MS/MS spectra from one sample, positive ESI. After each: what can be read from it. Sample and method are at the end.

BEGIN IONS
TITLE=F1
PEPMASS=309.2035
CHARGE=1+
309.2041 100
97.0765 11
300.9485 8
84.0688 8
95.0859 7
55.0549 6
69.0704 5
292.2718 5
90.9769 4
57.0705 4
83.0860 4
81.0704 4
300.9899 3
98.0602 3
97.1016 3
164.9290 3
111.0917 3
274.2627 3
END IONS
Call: Tentative composition C16H30NaO4+. A better scan would help confirm this. The spectrum may be mixed. Eluted at 8.4 min. CE 40.

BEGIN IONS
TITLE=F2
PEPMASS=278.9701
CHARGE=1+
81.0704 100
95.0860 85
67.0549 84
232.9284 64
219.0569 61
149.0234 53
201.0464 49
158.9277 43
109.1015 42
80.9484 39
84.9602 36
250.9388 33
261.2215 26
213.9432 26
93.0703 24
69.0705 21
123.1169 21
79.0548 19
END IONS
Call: Neutral losses: C2H4 to 250.9388, C2H6O to 232.9284. Small ions: 69.0705 C5H9+, 67.0549 C5H7+. The spectrum may be mixed. Eluted at 8.4 min. CE 40.

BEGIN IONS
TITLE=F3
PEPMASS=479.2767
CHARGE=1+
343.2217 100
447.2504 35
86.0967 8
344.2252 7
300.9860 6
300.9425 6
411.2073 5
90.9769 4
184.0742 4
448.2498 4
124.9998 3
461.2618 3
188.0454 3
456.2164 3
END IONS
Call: Neutral losses: CH4O to 447.2504. Small ions: 86.0967 C5H12N+. The spectrum may be mixed. Eluted at 8.4 min. CE 40.

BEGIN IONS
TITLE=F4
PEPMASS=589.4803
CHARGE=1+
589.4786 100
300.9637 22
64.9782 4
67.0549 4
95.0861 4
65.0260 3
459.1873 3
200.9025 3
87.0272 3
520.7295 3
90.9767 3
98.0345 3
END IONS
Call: Small ions: 98.0345 C3H4N3O+, 95.0861 C7H11+, 67.0549 C5H7+. Eluted at 8.4 min. CE 40.

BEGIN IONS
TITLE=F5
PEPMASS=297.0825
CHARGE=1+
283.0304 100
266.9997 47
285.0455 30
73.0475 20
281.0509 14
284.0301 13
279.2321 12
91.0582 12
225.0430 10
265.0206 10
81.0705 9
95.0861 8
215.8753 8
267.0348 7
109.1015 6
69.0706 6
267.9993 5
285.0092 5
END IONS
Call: Small ions: 95.0861 C7H11+, 81.0705 C6H9+, 69.0706 C5H9+. The spectrum may be mixed. Eluted at 8.4 min. CE 40.

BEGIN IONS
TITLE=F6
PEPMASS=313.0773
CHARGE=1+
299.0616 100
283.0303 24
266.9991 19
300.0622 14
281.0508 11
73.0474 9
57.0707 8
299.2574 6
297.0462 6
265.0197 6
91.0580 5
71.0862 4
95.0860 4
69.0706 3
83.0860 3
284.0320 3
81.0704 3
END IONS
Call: Small ions: 57.0707 C4H9+. The spectrum may be mixed. Eluted at 8.4 min. CE 40.

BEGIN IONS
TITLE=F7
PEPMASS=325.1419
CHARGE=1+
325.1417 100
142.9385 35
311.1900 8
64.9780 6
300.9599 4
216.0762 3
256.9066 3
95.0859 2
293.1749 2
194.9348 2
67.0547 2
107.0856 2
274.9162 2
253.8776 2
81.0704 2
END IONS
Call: Small ions: 107.0856 C8H11+, 95.0859 C7H11+, 67.0547 C5H7+. Eluted at 8.5 min. CE 40.

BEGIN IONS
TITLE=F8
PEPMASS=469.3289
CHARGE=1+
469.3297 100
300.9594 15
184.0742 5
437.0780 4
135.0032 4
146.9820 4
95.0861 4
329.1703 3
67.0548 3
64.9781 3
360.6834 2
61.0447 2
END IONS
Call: Small ions: 95.0861 C7H11+, 67.0548 C5H7+. Eluted at 8.5 min. CE 40.

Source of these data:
Organism or sample type: Triticum aestivum
Instrument: Thermo Q Exactive HF-X Orbitrap
Method: positive polarity, C18
Extract: 80% methanol
Strain: Zhengmai 7698
Material: grain
Sample: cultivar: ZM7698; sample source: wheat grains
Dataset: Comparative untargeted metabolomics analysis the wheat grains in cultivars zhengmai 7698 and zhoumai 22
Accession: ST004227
